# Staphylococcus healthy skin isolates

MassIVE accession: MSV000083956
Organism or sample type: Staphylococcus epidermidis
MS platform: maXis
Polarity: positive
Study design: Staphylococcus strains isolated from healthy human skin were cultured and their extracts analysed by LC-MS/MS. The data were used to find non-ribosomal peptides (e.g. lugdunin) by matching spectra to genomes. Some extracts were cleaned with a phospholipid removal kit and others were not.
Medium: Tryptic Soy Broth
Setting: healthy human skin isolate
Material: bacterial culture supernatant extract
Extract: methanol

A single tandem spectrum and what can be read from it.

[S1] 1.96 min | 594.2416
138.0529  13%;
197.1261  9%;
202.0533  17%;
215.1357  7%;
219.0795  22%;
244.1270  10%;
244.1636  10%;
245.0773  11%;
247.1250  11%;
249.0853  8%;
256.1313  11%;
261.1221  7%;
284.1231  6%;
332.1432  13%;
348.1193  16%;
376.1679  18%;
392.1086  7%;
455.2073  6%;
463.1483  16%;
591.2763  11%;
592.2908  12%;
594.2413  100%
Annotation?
Ion C23H40N5O11S+, likely [M+H]+ of C23H39N5O11S; structure open. A better scan would help confirm this. (p = 0.86).
Peaks: 244.1636: C11H22N3O3+; 455.2073: C18H35N2O9S+; 594.2413: C23H40N5O11S+ (precursor)
